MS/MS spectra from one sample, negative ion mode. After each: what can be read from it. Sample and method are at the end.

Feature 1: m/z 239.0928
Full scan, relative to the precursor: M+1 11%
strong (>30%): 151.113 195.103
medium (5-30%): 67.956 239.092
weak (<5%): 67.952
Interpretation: Precursor loses CO2 to 195.103. Peaks explained: 195.103 C11H15O3-, 151.113 C10H15O-. Tentatively CMPF, CCCc1oc(CCC(=O)O)c(C(=O)O)c1C (C12H16O5, [M-H]-). Confidence 0.61. Elutes at 687 s. CE 30.
Possible structures for C12H16O5 [M-H]- (probability): CMPF, CCCc1oc(CCC(=O)O)c(C(=O)O)c1C (0.61); 5-(2-carboxyethyl)-3-methyl-4-propylfuran-2-carboxylic acid, CCCc1c(CCC(=O)O)oc(C(=O)O)c1C (0.07); 3,4-dimethyl-5-carboxyethyl-2-furanpropanoic acid, Cc1c(CCC(=O)O)oc(CCC(=O)O)c1C (0.07); 2-(2-carboxyethyl)-5-methyl-4-propylfuran-3-carboxylic acid, CCCc1c(C)oc(CCC(=O)O)c1C(=O)O (0.03); something else (0.22)

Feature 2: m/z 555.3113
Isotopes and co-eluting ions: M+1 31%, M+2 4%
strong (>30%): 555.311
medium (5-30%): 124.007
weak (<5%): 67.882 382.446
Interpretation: Tentatively CC(CCC(=O)NCC(=O)NCCS(=O)(=O)O)C1CCC2C3CCC4CC(O)CCC4(C)C3CC(O)C12C or a related isomer (C28H48N2O7S, [M-H]-). Confidence 0.67. Elutes at 688 s. CE 30.
Possible structures for C28H48N2O7S [M-H]- (probability): CC(CCC(=O)NCC(=O)NCCS(=O)(=O)O)C1CCC2C3CCC4CC(O)CCC4(C)C3CC(O)C12C (0.47); something else (0.53)

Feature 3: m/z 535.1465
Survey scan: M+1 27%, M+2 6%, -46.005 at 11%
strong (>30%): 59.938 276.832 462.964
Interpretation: Best ion formula, uncertain: C25H27O13-. This scan alone may not settle the call. Elutes at 690 s. CE 30.

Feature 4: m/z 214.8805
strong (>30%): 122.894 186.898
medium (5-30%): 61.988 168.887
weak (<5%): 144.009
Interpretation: Likely inorganic or metal-containing ion. Confidence 0.80. The spectrum may be mixed. Elutes at 690 s. CE 30.

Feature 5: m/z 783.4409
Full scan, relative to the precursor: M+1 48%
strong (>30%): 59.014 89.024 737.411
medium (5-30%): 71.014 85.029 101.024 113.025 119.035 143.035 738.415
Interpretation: No annotation. Elutes at 691 s. CE 30.

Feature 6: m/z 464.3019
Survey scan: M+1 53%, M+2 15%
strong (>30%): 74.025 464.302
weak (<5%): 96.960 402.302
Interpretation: Likely glycocholic acid, CC(CCC(=O)NCC(=O)O)C1CCC2C3C(O)CC4CC(O)CCC4(C)C3CC(O)C12C or a close isomer (C26H43NO6, [M-H]-). Likely class: Steroids and steroid derivatives. Confidence 0.85. Elutes at 692 s. CE 30.
Possible structures for C26H43NO6 [M-H]- (probability): glycohyocholic acid, CC(CCC(=O)NCC(=O)O)C1CCC2C3C(O)C(O)C4CC(O)CCC4(C)C3CCC12C (0.16); glycocholic acid, CC(CCC(=O)NCC(=O)O)C1CCC2C3C(O)CC4CC(O)CCC4(C)C3CC(O)C12C (0.15); CC(CCC(=O)NCC(=O)O)C1CCC2C3(O)CCC4CC(O)CCC4(C)C3CC(O)C12C (0.03); something else (0.66)

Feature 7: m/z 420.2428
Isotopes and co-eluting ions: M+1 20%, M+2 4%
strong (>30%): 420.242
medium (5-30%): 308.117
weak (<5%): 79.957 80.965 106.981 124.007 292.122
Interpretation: Assigned ions: 308.117 C12H22NO6S-, 292.122 C12H22NO5S-, 124.007 C2H6NO3S-, 106.981 C2H3O3S-. Tentatively the lipid FA 18:1;O2 amide of taurine (C20H39NO6S, [M-H]-). Confidence 0.71. Elutes at 693 s. CE 30.

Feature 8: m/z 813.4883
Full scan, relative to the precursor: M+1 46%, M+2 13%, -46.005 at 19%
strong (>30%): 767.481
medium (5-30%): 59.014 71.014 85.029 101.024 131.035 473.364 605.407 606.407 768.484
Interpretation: Precursor loses CH2O2 to 767.481. Elutes at 693 s. CE 30.

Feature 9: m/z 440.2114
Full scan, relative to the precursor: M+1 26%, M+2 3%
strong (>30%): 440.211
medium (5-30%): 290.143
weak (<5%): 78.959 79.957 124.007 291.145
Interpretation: Ranked ion formulas (unconfirmed): C22H34NO6S- (score 0.63, explains 71%). Top candidate: [M-H]- of C22H35NO6S. Under C22H34NO6S-: main product ions: 290.143 C13H24NO4S-, 124.007 C2H6NO3S-. Elutes at 693 s. CE 30.

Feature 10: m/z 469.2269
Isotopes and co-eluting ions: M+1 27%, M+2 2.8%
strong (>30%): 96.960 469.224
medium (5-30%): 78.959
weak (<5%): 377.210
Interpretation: C24H37O7S-; most likely C24H38O7S as [M-H]-. No structure assigned. Likely class: Steroids and steroid derivatives. This scan alone may not settle the call. Confidence 0.83. Elutes at 694 s. CE 30.

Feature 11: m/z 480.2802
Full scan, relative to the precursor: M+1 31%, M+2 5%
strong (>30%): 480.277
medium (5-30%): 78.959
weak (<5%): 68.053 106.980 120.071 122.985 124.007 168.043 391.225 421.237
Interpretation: Best ion formula, uncertain: C26H42NO5S-. Elutes at 695 s. CE 30.

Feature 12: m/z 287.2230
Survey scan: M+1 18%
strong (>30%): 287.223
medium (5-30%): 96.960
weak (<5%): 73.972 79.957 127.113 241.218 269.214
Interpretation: Precursor loses CH2O2 to 241.218. Best ion formula, uncertain: C16H31O4-. Elutes at 695 s. CE 30.

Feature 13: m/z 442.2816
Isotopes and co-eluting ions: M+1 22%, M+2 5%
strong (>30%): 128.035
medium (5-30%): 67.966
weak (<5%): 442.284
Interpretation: Best ion formula, uncertain: C23H40NO7-. Likely class: Carboxylic acids and derivatives. Confidence 0.81. Elutes at 696 s. CE 30.

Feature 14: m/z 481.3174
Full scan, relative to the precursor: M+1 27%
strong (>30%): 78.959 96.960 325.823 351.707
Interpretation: Best ion formula, uncertain: C27H45O7-. This scan alone may not settle the call. Elutes at 697 s. CE 30.

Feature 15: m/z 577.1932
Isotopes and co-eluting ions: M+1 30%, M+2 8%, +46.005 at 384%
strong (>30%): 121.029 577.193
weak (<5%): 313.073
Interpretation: Fragments: 313.073 C17H13O6-, 121.029 C7H5O2-. Best ion formula, uncertain: C28H33O13-. Confidence 0.67. Elutes at 698 s. CE 30.

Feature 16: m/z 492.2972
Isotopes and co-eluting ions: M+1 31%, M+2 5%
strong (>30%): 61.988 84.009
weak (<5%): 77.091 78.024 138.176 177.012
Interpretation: Best ion formula, uncertain: C27H42NO7-. Confidence 0.51. Elutes at 699 s. CE 30.

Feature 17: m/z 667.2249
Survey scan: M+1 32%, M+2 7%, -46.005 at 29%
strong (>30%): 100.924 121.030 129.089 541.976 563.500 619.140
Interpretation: Best ion formula, uncertain: C31H39O16-. Much of the strong signal is not assigned to this ion. Elutes at 700 s. CE 30.

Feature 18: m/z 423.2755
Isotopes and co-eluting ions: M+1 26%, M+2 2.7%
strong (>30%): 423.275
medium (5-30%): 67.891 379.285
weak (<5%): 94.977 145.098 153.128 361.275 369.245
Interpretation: Precursor loses CO2 to 379.285. Best ion formula, uncertain: C24H39O6-. Confidence 0.88. Elutes at 701 s. CE 30.

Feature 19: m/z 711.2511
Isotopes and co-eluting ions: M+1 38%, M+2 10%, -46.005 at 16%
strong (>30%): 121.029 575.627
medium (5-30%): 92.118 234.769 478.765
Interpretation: Best ion formula, uncertain: C33H43O17-. This scan alone may not settle the call. Elutes at 703 s. CE 30.

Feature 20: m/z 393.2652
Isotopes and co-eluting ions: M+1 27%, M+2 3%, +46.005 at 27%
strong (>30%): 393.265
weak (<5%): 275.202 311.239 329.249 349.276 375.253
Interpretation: Precursor loses H2O to 375.253, CO2 to 349.276, CH2O2 + H2O to 329.249. Fragments: 375.253 C23H35O4-, 349.276 C22H37O3-, 329.249 C22H33O2-, 311.239 C22H31O-, 275.202 C18H27O2-. Likely Norcholic acid, CC(CC(=O)O)C1CCC2C3C(O)CC4CC(O)CCC4(C)C3CC(O)C12C or a close isomer (C23H38O5, [M-H]-). Likely class: Steroids and steroid derivatives. Confidence 0.78. Elutes at 703 s. CE 30.
Possible structures for C23H38O5 [M-H]- (probability): Norcholic acid, CC(CC(=O)O)C1CCC2C3C(O)CC4CC(O)CCC4(C)C3CC(O)C12C (0.13); CC(CCC(=O)O)C1CCC2C3C(O)CC4CC(O)CCC4C3CC(O)C12C (0.08); CC(CCC(=O)O)C1CCC2C1C(O)CC1C2C(O)CC2CC(O)CCC21C (0.08); Noravicholic acid, CC(CC(=O)O)C1C(O)CC2C3C(O)CC4CC(O)CCC4(C)C3CCC21C (0.07); CC12CCC(O)CC1CC(O)C1C2CC(O)C2(C)C(CCCC(=O)O)CCC12 (0.05); something else (0.59)

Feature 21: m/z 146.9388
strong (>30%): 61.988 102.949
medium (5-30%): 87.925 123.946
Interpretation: Likely inorganic or metal-containing ion. Confidence 0.80. The spectrum may be mixed. Elutes at 703 s. CE 30.

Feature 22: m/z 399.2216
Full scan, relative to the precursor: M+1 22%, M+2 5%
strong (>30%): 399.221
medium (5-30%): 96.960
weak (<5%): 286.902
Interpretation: C21H35O5S-; most likely C21H36O5S as [M-H]-. No structure assigned. Confidence 0.77. Elutes at 705 s. CE 30.
Possible structures for C21H36O5S [M-H]- (probability): CC(O)C1CCC2C3CCC4CC(OS(=O)(=O)O)CCC4(C)C3CCC12C (0.43); CC(OS(=O)(=O)O)C1CCC2C3CCC4CC(O)CCC4(C)C3CCC12C (0.08); CC12CCCCC1CCC1C2CCC2(C)C(CC(O)OS(=O)(=O)O)CCC12 (0.06); something else (0.43)

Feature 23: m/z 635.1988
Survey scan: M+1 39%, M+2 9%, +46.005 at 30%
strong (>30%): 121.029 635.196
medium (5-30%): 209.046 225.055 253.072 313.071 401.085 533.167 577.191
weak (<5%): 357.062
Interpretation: C30H35O15-; most likely C30H36O15 as [M-H]-. No structure assigned. Confidence 0.73. Elutes at 705 s. CE 30.

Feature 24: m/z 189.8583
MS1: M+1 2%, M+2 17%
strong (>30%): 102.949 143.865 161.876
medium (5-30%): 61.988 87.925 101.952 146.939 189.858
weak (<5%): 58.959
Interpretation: Likely inorganic or metal-containing ion. Confidence 0.80. Elutes at 707 s. CE 30.

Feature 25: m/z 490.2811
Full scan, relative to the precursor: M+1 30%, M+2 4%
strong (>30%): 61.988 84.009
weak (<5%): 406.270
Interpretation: Ranked ion formulas (unconfirmed): C27H40NO7- (score 0.87, explains 88%). Elutes at 707 s. CE 30.

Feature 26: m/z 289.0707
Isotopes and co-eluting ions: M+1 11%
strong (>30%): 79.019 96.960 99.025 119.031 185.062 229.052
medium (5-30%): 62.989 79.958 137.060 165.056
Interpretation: Best ion formula, uncertain: C15H13O6-. Another ion of the same compound would help confirm this. Elutes at 707 s. CE 30.

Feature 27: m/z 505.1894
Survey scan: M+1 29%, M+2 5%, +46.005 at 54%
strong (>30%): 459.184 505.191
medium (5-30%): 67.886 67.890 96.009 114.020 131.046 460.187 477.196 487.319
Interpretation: Precursor loses CH2O2 to 459.184. Elutes at 708 s. CE 30.

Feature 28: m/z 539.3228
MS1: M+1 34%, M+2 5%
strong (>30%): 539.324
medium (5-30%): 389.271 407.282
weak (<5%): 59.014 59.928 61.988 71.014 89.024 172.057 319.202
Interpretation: Precursor loses C5H8O4 to 407.282. Main product ions: 407.282 C24H39O5-, 389.271 C24H37O4-, 89.024 C3H5O3-, 71.014 C3H3O2-, 59.014 C2H3O2-. Best ion formula, uncertain: C29H47O9-. Confidence 0.79. Elutes at 708 s. CE 30.

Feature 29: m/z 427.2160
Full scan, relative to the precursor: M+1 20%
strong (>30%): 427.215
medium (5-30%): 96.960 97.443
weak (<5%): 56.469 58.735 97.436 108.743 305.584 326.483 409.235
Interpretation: C22H35O6S-; most likely C22H36O6S as [M-H]-. No structure assigned. This scan alone may not settle the call. Confidence 0.72. Elutes at 709 s. CE 30.

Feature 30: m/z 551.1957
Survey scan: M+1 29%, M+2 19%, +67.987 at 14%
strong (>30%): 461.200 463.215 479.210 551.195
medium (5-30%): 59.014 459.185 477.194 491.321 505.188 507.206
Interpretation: Precursor loses CO2 to 507.206, C2H2O3 to 477.194. Elutes at 709 s. CE 30.

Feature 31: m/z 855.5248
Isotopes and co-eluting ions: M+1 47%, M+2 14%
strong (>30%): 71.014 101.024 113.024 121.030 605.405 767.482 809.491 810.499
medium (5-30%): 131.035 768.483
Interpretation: Unassigned. Elutes at 712 s. CE 30.

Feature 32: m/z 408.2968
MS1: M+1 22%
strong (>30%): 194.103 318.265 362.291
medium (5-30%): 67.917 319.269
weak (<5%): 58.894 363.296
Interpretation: Precursor loses CH2O2 to 362.291. Best ion formula, uncertain: C20H42NO7-. This scan alone may not settle the call. Confidence 0.72. Elutes at 713 s. CE 30.

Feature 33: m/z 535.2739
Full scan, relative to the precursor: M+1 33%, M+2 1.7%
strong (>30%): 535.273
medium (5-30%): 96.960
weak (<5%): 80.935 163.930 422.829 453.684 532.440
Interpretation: C27H44NaO7S-; most likely C27H46O7S as [M+Na-2H]-. No structure assigned. Another ion of the same compound would help confirm this. Confidence 0.80. Elutes at 713 s. CE 30.

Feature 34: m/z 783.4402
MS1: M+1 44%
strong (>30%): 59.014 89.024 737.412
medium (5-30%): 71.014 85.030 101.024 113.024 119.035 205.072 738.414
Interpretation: Unknown. Elutes at 715 s. CE 30.

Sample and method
MS platform: Thermo Scientific Q Exactive Plus
Accession: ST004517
